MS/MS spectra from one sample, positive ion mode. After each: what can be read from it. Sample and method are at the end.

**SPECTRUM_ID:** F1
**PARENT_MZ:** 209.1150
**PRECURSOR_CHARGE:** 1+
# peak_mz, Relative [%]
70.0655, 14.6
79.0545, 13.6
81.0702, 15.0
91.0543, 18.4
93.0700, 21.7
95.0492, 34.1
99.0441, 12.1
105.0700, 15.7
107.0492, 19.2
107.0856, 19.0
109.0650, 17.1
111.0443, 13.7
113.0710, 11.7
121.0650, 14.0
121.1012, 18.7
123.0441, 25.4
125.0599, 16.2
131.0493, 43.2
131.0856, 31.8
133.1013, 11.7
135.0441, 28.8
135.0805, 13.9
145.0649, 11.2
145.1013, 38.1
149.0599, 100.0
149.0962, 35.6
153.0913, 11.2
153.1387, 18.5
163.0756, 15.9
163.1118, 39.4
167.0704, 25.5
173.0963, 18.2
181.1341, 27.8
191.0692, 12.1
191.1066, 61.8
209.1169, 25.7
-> Fragments with one fitting formula: 135.0805 C9H11O+, 99.0441 C5H7O2+, 81.0702 C6H9+, 70.0655 C4H8N+. No formula scored well. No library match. RT = 1.9 min

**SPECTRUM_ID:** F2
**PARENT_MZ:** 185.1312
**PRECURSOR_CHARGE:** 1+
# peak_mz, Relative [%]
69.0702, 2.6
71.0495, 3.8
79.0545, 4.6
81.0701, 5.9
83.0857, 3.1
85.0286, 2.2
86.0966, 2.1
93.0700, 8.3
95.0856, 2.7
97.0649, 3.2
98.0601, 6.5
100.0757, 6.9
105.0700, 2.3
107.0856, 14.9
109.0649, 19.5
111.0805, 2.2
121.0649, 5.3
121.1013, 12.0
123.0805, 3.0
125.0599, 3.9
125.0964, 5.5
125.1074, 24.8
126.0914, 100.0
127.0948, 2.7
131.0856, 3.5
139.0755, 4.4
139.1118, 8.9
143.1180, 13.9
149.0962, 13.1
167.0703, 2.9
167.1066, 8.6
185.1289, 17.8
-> C9H17N2O2+; most likely C9H16N2O2 as [M+H]+. No structure assigned. Confidence 0.89. RT = 1.9 min.
Assigned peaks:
  79.0545: C6H7+ loss of C3H10N2O2
  81.0701: C6H9+ loss of C3H8N2O2
  93.0700: C7H9+ loss of C2H8N2O2
  98.0601: C5H8NO+ loss of C4H9NO
  100.0757: C5H10NO+ loss of C4H7NO
  107.0856: C8H11+ loss of CH6N2O2
  109.0649: C7H9O+ loss of C2H8N2O
  121.0649: C8H9O+ loss of CH8N2O
  125.0964: C8H13O+ loss of CH4N2O
  125.1074: C7H13N2+ loss of C2H4O2
  126.0914: C7H12NO+ loss of C2H5NO
  139.0755: C8H11O2+ loss of CH6N2
  143.1180: C7H15N2O+ loss of C2H2O
  185.1289: C9H17N2O2+ (precursor)

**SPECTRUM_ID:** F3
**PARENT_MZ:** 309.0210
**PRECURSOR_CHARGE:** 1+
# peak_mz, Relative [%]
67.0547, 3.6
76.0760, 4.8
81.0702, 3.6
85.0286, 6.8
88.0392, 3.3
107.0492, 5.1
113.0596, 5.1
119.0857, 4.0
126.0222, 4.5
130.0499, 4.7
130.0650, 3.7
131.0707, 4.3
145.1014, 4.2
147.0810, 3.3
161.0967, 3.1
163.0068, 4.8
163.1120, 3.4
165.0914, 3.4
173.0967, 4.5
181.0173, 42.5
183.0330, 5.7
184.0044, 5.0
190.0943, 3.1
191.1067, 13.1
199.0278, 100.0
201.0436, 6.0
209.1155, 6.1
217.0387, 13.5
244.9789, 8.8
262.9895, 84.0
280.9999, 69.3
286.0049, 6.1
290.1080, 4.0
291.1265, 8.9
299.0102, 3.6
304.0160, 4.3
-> Reads as calcium adduct ion (CaC11H13N2O4S+). Confidence 0.67. RT = 1.9 min

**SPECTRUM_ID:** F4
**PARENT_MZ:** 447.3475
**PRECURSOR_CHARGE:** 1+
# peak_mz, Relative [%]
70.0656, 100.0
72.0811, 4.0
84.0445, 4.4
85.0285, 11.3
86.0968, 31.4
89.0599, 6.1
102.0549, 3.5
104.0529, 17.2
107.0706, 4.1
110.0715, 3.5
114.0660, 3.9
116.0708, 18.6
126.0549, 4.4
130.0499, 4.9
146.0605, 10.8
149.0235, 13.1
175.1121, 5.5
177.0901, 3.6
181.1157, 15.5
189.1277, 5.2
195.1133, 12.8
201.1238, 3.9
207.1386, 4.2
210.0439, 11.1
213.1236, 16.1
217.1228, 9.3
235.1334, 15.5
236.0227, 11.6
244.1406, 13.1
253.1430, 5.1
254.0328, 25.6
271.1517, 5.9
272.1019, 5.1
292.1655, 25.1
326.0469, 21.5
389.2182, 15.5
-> Fragments with one fitting formula: 116.0708 C5H10NO2+, 89.0599 C4H9O2+, 86.0968 C5H12N+, 85.0285 C4H5O2+, 70.0656 C4H8N+. No formula scored well. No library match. RT = 1.9 min

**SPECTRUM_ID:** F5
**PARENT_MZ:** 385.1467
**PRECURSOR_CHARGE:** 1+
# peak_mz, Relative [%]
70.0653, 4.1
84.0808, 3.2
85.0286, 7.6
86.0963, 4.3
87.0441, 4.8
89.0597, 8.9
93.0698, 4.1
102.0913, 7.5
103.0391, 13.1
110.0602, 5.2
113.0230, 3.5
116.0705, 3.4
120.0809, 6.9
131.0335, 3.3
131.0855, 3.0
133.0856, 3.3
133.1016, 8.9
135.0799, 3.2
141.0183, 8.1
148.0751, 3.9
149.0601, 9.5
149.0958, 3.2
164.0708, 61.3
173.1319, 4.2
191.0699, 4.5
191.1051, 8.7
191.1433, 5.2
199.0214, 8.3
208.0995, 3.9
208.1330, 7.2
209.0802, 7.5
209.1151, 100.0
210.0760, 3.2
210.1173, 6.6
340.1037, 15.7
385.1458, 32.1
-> Best ion formula, uncertain: C16H26NaO9+. Confidence 0.53. RT = 1.9 min.
Assigned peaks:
  85.0286: C4H5O2+
  87.0441: C4H7O2+
  89.0597: C4H9O2+
  93.0698: C7H9+
  103.0391: C4H7O3+
  133.1016: C10H13+
  141.0183: C6H5O4+
  149.0601: C9H9O2+
  173.1319: C13H17+
  191.0699: C11H11O3+ loss of C5H15NaO6
  191.1051: C10H16NaO2+ loss of C6H10O7
  191.1433: C13H19O+ loss of C3H7NaO8
  199.0214: C6H8NaO6+ loss of C10H18O3
  209.0802: C11H13O4+ loss of C5H13NaO5
  209.1151: C10H18NaO3+ loss of C6H8O6
  385.1458: C16H26NaO9+ (precursor)

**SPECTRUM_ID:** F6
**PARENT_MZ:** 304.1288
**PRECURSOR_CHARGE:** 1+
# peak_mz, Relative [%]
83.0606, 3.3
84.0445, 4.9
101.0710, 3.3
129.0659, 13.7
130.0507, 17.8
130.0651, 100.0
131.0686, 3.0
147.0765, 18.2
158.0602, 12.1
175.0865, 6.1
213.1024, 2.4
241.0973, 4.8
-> [M+H]+ of C15H17N3O4, probably indol-3-ylacetylglutamine, NC(=O)CCC(NC(=O)Cc1c[nH]c2ccccc12)C(=O)O. Likely class: Carboxylic acids and derivatives. Confidence 0.72. RT = 1.9 min.
Ranked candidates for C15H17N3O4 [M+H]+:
  indol-3-ylacetylglutamine, NC(=O)CCC(NC(=O)Cc1c[nH]c2ccccc12)C(=O)O, p=0.72
  not listed, p=0.28
Assigned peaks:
  84.0445: C4H6NO+
  129.0659: C5H9N2O2+ loss of C10H9NO2
  130.0507: C5H8NO3+ from *C(CCC(N)=O)C(=O)O
  130.0651: C9H8N+ indolylmethyl (quinolinium)
  147.0765: C5H11N2O3+ from *NC(CCC(N)=O)C(=O)O
  158.0602: C10H8NO+ from *C(=O)Cc1c[nH]c2ccccc12
  175.0865: C10H11N2O+ from *NC(=O)Cc1c[nH]c2ccccc12
  241.0973: C14H13N2O2+ loss of CH5NO2

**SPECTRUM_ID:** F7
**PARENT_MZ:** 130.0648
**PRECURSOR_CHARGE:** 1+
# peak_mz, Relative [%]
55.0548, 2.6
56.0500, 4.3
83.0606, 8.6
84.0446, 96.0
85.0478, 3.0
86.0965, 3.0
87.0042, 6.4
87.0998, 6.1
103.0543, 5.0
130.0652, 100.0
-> Ion formula C9H8N+; adduct and structure open. This ion alone may not settle the call. RT = 1.9 min

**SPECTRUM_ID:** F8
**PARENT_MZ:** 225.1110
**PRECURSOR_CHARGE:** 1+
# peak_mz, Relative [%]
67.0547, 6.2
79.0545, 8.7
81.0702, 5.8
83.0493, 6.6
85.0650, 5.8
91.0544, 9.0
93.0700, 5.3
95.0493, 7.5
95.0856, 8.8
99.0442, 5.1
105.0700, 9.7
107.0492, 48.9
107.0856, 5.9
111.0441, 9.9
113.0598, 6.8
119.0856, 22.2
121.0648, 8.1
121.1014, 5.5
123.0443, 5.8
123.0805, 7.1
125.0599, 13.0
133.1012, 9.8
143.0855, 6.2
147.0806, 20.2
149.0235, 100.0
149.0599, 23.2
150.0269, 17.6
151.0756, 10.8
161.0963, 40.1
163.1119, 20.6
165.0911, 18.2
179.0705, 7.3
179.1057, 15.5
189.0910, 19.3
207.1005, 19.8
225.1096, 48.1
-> Ion formula C12H17O4+; adduct and structure open. A better scan would help confirm this. Confidence 0.96. RT = 2.0 min.
Assigned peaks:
  67.0547: C5H7+ loss of C7H10O4
  79.0545: C6H7+ loss of C6H10O4
  81.0702: C6H9+ loss of C6H8O4
  83.0493: C5H7O+ loss of C7H10O3
  85.0650: C5H9O+ loss of C7H8O3
  91.0544: C7H7+ loss of C5H10O4
  93.0700: C7H9+ loss of C5H8O4
  95.0493: C6H7O+ loss of C6H10O3
  95.0856: C7H11+ loss of C5H6O4
  99.0442: C5H7O2+ loss of C7H10O2
  105.0700: C8H9+ loss of C4H8O4
  107.0492: C7H7O+ loss of C5H10O3
  107.0856: C8H11+ loss of C4H6O4
  111.0441: C6H7O2+ loss of C6H10O2
  113.0598: C6H9O2+ loss of C6H8O2
  119.0856: C9H11+ loss of C3H6O4
  121.0648: C8H9O+ loss of C4H8O3
  121.1014: C9H13+ loss of C3H4O4
  123.0443: C7H7O2+ loss of C5H10O2
  123.0805: C8H11O+ loss of C4H6O3
  125.0599: C7H9O2+ loss of C5H8O2
  133.1012: C10H13+ loss of C2H4O4
  143.0855: C11H11+ loss of CH6O4
  147.0806: C10H11O+ loss of C2H6O3
  149.0599: C9H9O2+ loss of C3H8O2
  151.0756: C9H11O2+ loss of C3H6O2
  161.0963: C11H13O+ loss of CH2O2 + H2O
  163.1119: C11H15O+ loss of CH2O3
  165.0911: C10H13O2+ loss of C2H4O2
  179.0705: C10H11O3+ loss of C2H6O
  189.0910: C12H13O2+ loss of 2 H2O

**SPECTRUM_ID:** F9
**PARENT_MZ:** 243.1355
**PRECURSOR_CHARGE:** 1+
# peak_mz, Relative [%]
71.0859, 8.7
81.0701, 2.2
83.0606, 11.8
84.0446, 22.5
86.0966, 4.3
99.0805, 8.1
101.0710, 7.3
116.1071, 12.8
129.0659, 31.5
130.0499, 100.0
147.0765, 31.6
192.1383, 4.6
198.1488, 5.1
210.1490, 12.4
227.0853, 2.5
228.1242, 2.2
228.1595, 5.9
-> C11H19N2O4+; most likely C11H18N2O4 as [M+H]+. No structure assigned. Likely class: Carboxylic acids and derivatives. Confidence 0.86. RT = 2.0 min.
Assigned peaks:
  71.0859: C5H11+ loss of C6H8N2O4
  83.0606: C4H7N2+ loss of C7H12O4
  84.0446: C4H6NO+ loss of C7H13NO3
  86.0966: C5H12N+ loss of C6H7NO4
  99.0805: C6H11O+ loss of C5H8N2O3
  101.0710: C4H9N2O+ loss of C7H10O3
  116.1071: C6H14NO+ loss of C5H5NO3
  129.0659: C5H9N2O2+ loss of C6H10O2
  130.0499: C5H8NO3+ loss of C6H11NO
  147.0765: C5H11N2O3+ loss of C6H8O

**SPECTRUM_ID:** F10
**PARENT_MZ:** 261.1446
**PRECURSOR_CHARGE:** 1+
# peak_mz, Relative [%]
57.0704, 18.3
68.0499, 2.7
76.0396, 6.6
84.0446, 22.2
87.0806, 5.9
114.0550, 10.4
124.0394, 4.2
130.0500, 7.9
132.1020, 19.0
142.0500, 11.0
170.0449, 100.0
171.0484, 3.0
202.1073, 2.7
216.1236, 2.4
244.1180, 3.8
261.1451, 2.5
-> Ion formula C11H21N2O5+; adduct and structure open. Much of the strong signal is not assigned to this ion. RT = 2.0 min

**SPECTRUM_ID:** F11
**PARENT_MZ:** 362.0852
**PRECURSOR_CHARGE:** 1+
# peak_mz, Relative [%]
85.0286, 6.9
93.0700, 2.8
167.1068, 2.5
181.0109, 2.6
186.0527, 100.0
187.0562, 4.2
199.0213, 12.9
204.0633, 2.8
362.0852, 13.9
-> C15H17NNaO8+; most likely C15H17NO8 as [M+Na]+. No structure assigned. Likely class: Organooxygen compounds. Confidence 0.82. RT = 2.0 min.
Assigned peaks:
  85.0286: C4H5O2+
  186.0527: C9H9NNaO2+ loss of C6H8O6
  199.0213: C6H8NaO6+ loss of C9H9NO2
  362.0852: C15H17NNaO8+ (precursor)

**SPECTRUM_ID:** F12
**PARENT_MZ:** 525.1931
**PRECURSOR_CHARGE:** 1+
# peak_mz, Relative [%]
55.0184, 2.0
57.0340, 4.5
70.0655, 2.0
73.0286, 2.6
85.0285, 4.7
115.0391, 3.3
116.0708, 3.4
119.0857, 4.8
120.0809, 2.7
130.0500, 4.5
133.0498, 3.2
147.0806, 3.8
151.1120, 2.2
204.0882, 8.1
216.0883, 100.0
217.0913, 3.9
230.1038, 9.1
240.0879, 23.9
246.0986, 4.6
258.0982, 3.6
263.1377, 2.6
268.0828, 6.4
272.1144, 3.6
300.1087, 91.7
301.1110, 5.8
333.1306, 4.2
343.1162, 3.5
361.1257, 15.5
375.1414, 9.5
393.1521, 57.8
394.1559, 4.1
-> [M+H]+ of C21H28N6O10; best candidate, uncertain: COC(=O)NC(C(=O)OC)C(O)Cc1c(C)nc2n(C)c3c(ncn3C3OC(CO)C(O)C3O)c(=O)n12. Likely class: Purine nucleosides. Confidence 0.59. RT = 2.0 min.
Ranked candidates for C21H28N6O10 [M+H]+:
  COC(=O)NC(C(=O)OC)C(O)Cc1c(C)nc2n(C)c3c(ncn3C3OC(CO)C(O)C3O)c(=O)n12, p=0.59
  not listed, p=0.41
Assigned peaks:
  57.0340: C3H5O+
  85.0285: C4H5O2+
  119.0857: C9H11+
  130.0500: C5H8NO3+
  204.0882: C9H10N5O+
  216.0883: C10H10N5O+
  230.1038: C11H12N5O+
  393.1521: C16H21N6O6+ loss of C5H8O4

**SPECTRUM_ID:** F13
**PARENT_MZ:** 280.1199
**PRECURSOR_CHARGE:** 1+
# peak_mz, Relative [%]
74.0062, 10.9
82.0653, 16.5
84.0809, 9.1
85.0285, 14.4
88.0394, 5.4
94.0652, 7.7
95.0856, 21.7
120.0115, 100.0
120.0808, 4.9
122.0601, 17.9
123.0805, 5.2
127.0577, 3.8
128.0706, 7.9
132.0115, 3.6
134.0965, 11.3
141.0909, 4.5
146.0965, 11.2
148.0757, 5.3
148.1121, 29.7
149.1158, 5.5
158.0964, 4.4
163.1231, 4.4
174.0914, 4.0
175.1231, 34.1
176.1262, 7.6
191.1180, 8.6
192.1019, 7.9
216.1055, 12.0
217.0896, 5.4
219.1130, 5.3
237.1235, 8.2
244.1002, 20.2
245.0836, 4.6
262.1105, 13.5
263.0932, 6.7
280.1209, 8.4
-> C11H22NO5S+; most likely C11H21NO5S as [M+H]+. No structure assigned. Confidence 0.75. RT = 2.0 min.
Ranked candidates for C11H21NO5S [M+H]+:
  CCCCCC(O)C(SCC(N)C(=O)O)C(=O)O (in silico), p=0.15
  not listed, p=0.85
Assigned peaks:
  74.0062: C2H4NS+
  82.0653: C5H8N+ loss of C6H14O5S
  84.0809: C5H10N+ loss of C6H12O5S
  85.0285: C4H5O2+ loss of C7H17NO3S
  88.0394: C3H6NO2+ loss of C8H16O3S
  94.0652: C6H8N+ loss of C5H14O5S
  95.0856: C7H11+ loss of C4H11NO5S
  120.0115: C3H6NO2S+ loss of C8H16O3
  120.0808: C8H10N+ loss of C3H12O5S
  122.0601: C7H8NO+ loss of C4H14O4S
  123.0805: C8H11O+ loss of C3H11NO4S
  128.0706: C6H10NO2+ loss of C5H12O3S
  134.0965: C9H12N+ loss of C2H10O5S
  141.0909: C8H13O2+ loss of C3H9NO3S
  146.0965: C10H12N+ loss of CH10O5S
  148.0757: C9H10NO+ loss of C2H12O4S
  148.1121: C10H14N+ loss of CH8O5S
  174.0914: C11H12NO+ loss of H10O4S
  192.1019: C11H14NO2+ loss of H8O3S
  216.1055: C10H18NO2S+ loss of CH2O2 + H2O
  217.0896: C10H17O3S+ loss of CH5NO2
  244.1002: C11H18NO3S+ loss of 2 H2O
  245.0836: C11H17O4S+ loss of H2O + NH3
  262.1105: C11H20NO4S+ loss of H2O
  280.1209: C11H22NO5S+ (precursor)

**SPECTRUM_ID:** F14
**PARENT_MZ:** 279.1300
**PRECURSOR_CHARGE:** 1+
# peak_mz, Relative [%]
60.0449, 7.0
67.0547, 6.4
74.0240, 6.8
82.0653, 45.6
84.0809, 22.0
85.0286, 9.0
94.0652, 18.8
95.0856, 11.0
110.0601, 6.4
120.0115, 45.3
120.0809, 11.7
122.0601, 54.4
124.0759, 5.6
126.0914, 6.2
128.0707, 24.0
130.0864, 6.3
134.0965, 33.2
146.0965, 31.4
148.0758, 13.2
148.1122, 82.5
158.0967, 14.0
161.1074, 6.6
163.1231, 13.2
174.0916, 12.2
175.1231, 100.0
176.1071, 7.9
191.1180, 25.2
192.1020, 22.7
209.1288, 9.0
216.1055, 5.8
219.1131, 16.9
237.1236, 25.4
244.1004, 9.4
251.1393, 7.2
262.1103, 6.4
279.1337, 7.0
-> Fragments with one fitting formula: 163.1231 C10H15N2+, 148.1122 C10H14N+, 134.0965 C9H12N+, 130.0864 C6H12NO2+, 128.0707 C6H10NO2+, 126.0914 C7H12NO+, 124.0759 C7H10NO+, 122.0601 C7H8NO+, 120.0809 C8H10N+, 110.0601 C6H8NO+, 95.0856 C7H11+, 94.0652 C6H8N+, 85.0286 C4H5O2+, 84.0809 C5H10N+, 82.0653 C5H8N+, 74.0240 C2H4NO2+, 67.0547 C5H7+, 60.0449 C2H6NO+. No formula scored well. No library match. RT = 2.0 min

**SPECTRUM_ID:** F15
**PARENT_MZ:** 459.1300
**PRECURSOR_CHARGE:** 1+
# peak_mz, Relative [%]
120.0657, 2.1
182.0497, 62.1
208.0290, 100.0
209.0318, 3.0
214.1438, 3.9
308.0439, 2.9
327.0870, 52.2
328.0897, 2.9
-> [M+H]+ of C16H22N6O8S, probably CSc1nc(NC(=O)NC(C(=O)O)C(C)O)c2ncn(C3OC(CO)C(O)C3O)c2n1. Likely class: Purine nucleosides. Confidence 0.74. RT = 2.0 min.
Ranked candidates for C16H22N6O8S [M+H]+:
  CSc1nc(NC(=O)NC(C(=O)O)C(C)O)c2ncn(C3OC(CO)C(O)C3O)c2n1, p=0.74
  not listed, p=0.26
Assigned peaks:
  182.0497: C6H8N5S+
  208.0290: C7H6N5OS+
  327.0870: C11H15N6O4S+ from *n1cnc2c(NC(=O)NC(C(=O)O)C(C)O)nc(SC)nc21

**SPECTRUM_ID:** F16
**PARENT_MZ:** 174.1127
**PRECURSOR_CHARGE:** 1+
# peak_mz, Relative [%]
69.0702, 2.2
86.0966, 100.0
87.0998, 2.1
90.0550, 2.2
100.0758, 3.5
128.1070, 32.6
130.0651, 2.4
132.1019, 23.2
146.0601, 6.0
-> Tentatively N-acetyl-l-leucine, CC(=O)NC(CC(C)C)C(=O)O or a related isomer (C8H15NO3, [M+H]+). Likely class: Carboxylic acids and derivatives. Confidence 0.63. RT = 2.0 min.
Ranked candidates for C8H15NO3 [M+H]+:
  N-acetyl-l-leucine, CC(=O)NC(CC(C)C)C(=O)O, p=0.63
  N-Acetyl-allo-isoleucine, CCC(C)C(NC(C)=O)C(=O)O, p=0.06
  N-acetyl-d-norleucine, CCCCC(NC(C)=O)C(=O)O, p=0.06
  not listed, p=0.25
Assigned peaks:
  86.0966: C5H12N+ loss of C3H4O3
  128.1070: C7H14NO+ loss of CH2O2
  132.1019: C6H14NO2+ loss of C2H2O

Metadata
Organism: Homo sapiens
Mass spectrometer: Q Exactive
Study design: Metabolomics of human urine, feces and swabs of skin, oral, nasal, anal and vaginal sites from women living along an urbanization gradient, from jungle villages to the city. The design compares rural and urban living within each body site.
Run details: method: C18 positive ESI, Q Exactive; clinical group: healthy; material: urine; extract: methanol
Title: Amerindians UrbanizationGradient
